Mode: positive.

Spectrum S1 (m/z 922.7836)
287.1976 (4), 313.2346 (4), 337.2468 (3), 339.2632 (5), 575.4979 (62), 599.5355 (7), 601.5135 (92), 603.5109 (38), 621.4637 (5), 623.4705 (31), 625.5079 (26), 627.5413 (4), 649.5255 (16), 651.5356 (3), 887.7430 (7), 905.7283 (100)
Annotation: The ion is C59H104NO6+. This scan alone may not settle the call. Observed at 27.2 min.

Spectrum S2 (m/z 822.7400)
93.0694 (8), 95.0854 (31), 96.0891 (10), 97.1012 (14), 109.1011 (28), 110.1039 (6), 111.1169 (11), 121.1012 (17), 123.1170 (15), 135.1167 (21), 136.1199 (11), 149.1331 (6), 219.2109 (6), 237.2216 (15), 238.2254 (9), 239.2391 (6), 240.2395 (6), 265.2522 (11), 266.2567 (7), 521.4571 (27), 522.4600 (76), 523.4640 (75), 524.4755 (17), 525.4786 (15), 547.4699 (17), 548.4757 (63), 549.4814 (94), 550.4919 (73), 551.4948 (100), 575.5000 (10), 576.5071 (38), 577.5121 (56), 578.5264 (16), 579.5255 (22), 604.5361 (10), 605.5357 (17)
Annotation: By mass alone: 149.1331 C11H17+, 135.1167 C10H15+, 123.1170 C9H15+, 121.1012 C9H13+, 111.1169 C8H15+, 109.1011 C8H13+, 97.1012 C7H13+, 95.0854 C7H11+, 93.0694 C7H9+. Observed at 27.1 min.

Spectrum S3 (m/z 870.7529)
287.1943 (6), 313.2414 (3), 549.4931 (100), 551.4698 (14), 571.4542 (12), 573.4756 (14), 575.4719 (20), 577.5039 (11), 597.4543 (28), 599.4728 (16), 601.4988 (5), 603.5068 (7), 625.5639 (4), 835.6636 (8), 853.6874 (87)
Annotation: The ion is C55H100NO6+. Observed at 27.1 min.

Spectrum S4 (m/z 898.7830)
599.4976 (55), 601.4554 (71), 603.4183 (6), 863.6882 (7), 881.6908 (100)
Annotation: Tentative composition C57H104NO6+. This scan alone may not settle the call. Much of the strong signal is not assigned to this ion. Observed at 27.3 min.

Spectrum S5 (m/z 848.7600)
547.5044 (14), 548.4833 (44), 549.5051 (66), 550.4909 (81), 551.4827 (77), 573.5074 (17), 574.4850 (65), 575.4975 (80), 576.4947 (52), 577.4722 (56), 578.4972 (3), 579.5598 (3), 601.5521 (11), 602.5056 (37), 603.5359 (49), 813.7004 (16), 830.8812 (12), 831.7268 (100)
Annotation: The ion is C53H100NO6+. What was isolated is the M+2 isotope of that ion. Observed at 27.2 min.

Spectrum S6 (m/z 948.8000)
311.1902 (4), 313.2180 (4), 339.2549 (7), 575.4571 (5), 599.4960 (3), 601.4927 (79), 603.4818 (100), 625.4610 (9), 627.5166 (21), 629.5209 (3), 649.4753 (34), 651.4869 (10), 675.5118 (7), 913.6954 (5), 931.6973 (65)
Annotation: Tentative composition C61H106NO6+. This scan alone may not settle the call. Observed at 27.3 min.

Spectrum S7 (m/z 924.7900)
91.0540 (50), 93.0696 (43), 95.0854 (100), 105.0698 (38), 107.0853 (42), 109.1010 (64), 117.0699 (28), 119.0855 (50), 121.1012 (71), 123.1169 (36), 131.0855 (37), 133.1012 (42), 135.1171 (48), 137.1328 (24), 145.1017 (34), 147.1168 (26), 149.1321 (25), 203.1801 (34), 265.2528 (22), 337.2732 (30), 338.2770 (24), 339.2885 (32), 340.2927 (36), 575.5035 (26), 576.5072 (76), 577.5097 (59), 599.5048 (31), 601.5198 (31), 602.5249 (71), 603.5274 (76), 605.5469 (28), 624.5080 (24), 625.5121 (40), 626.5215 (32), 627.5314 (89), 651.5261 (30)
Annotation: Tentative composition C59H104NO6+. Observed at 27.3 min.

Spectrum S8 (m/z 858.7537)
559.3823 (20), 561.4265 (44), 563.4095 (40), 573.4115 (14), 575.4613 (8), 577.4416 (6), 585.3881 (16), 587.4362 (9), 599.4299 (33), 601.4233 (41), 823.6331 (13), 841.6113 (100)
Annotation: Tentative composition C54H100NO6+. Much of the strong signal is not assigned to this ion. Observed at 27.1 min.

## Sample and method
Acquired on: LTQ Velos ETD
Preparation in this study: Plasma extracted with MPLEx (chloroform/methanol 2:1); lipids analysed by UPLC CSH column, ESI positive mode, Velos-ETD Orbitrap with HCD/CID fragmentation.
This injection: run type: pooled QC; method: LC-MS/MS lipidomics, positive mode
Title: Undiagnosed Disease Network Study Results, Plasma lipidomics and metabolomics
